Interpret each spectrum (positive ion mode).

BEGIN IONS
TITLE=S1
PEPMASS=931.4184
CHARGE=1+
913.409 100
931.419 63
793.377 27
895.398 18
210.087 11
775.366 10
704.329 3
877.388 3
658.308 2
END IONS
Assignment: Neutral losses: H2O to 913.409, 2 H2O to 895.398. Elutes at 3.9 min.

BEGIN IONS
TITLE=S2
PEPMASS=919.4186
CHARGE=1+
901.409 100 C45H57N8O12+
919.419 38 C45H59N8O13+ precursor
883.398 26 C45H55N8O11+
781.377 12
763.366 10
210.087 8 C9H12N3O3+
884.382 7 C45H54N7O12+
808.351 6 C39H50N7O12+
865.387 4
790.340 3
866.372 2
END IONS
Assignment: Tentative composition C45H59N8O13+. Another ion of the same compound would help confirm this. Confidence 0.56. Elutes at 3.9 min.

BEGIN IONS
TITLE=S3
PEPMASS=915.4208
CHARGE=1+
915.424 100 C46H59N8O12+ precursor
897.414 84 C46H57N8O11+
777.382 41
210.087 14 C9H12N3O3+
879.403 10 C46H55N8O10+
658.308 3
520.265 3
396.166 2
706.344 2
759.371 2
END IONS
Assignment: C46H59N8O12+; most likely C46H58N8O12 as [M+H]+. No structure assigned. Confidence 0.75. Elutes at 4.0 min.
Candidates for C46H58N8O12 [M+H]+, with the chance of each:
15% CC(C=Cc1ccccc1)=CC=CC(C)C(O)C(O)C1NC(=O)CC(O)CNC(=O)CNC(=O)C(Cc2c[nH]c3ccccc23)NC(=O)CN(C)C(=O)CC2(O)NC(=O)CC2NC(=O)C1O
85% not listed

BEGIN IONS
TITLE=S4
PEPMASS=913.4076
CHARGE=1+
895.398 100 C46H55N8O11+
877.388 69 C46H53N8O10+
913.409 59 C46H57N8O12+ precursor
859.377 17 C46H51N8O9+
433.219 10
534.223 8
173.096 7 C12H13O+
516.212 7
639.252 5
775.366 5
210.087 4
638.282 3
841.366 2
147.080 2
498.202 2
289.121 2
END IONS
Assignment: C46H57N8O12+; most likely C46H56N8O12 as [M+H]+. No structure assigned. A better scan would help confirm this. Confidence 0.70. Elutes at 4.1 min.

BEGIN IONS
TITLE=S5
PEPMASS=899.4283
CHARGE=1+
881.419 100 C46H57N8O10+
899.430 96 C46H59N8O11+ precursor
863.408 20 C46H55N8O9+
520.244 16
433.219 10
761.386 6
853.424 3
624.303 3
210.087 3
END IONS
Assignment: Tentative composition C46H59N8O11+. Confidence 0.66. Elutes at 4.1 min.

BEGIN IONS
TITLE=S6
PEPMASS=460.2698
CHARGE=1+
119.086 100 C9H11+
415.212 70 C24H31O6+
281.138 14 C15H21O5+
135.080 14 C9H11O+
414.162 13
460.270 8 C26H38NO6+ precursor
391.146 8
396.151 7
378.186 5
396.196 5
373.135 5
414.207 3
133.065 2
295.117 2
END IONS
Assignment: Tentative composition C26H38NO6+. Confidence 0.59. Elutes at 5.0 min.

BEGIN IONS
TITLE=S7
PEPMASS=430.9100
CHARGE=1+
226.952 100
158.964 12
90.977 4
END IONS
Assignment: Reads as inorganic or metal-containing ion. Confidence 0.80. Elutes at 7.5 min.

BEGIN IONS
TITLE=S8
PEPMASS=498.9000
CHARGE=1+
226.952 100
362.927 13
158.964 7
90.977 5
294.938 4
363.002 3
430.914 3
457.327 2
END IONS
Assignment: Reads as inorganic or metal-containing ion. Confidence 0.80. Elutes at 7.7 min.

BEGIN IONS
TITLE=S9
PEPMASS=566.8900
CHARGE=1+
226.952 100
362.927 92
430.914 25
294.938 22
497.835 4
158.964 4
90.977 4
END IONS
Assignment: Reads as inorganic or metal-containing ion. Confidence 0.80. Elutes at 7.7 min.

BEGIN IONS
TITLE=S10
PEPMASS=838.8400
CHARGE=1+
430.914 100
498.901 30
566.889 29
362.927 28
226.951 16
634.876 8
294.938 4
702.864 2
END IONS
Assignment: Reads as salt cluster ion (C12H8O20F6Na11+). Confidence 0.92. Elutes at 7.7 min.

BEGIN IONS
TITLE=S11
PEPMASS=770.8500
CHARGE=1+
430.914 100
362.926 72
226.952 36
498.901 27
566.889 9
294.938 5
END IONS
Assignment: Reads as salt cluster ion (C11H7O18F6Na10+). Confidence 0.90. Elutes at 7.7 min.

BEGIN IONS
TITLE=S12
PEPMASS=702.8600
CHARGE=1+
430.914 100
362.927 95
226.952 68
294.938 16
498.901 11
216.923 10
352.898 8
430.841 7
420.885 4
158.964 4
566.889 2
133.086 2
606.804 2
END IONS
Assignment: Reads as salt cluster ion (C10H6O16F6Na9+). Confidence 0.91. Elutes at 7.7 min.

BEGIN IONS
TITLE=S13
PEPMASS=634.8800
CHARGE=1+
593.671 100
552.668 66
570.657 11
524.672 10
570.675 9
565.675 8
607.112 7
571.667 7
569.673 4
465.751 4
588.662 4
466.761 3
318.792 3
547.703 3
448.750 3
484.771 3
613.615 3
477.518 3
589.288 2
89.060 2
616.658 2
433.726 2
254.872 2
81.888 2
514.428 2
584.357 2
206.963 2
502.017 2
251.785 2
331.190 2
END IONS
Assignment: Reads as inorganic or metal-containing ion. Confidence 0.80. Elutes at 7.7 min.

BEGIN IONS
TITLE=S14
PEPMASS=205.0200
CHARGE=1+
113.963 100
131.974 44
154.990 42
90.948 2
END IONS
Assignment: Reads as inorganic or metal-containing ion. Confidence 0.80. Elutes at 7.7 min.

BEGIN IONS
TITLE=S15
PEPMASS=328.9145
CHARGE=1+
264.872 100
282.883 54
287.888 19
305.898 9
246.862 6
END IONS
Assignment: Reads as inorganic or metal-containing ion. Confidence 0.80. Elutes at 7.8 min.

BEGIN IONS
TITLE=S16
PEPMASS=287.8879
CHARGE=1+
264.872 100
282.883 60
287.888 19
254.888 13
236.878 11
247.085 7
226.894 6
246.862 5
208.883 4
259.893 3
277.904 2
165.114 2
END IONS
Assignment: Reads as inorganic or metal-containing ion. Confidence 0.80. Elutes at 7.8 min.

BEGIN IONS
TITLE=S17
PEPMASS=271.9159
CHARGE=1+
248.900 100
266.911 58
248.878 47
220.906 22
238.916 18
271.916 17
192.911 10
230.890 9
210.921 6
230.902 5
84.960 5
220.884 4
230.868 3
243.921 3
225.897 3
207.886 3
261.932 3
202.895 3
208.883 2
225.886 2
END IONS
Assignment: Reads as inorganic or metal-containing ion. Confidence 0.80. Elutes at 7.8 min.

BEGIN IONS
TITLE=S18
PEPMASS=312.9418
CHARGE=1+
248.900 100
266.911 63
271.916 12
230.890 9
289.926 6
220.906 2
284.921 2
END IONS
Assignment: Reads as inorganic or metal-containing ion. Confidence 0.80. Elutes at 7.9 min.

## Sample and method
Organism or sample type: Methylobacter tundripaludum
Instrument: Q-Exactive
Preparation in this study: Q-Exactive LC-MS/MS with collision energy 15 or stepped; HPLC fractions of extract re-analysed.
Study design: Non-targeted MS/MS screening of natural products from the methanotroph Methylobacter tundripaludum. Wild type, a knockout mutant and 15N-labelled cultures were analysed, along with chromatographic fractions for structure elucidation.
Study: Methylobacter Natural Product Discovery
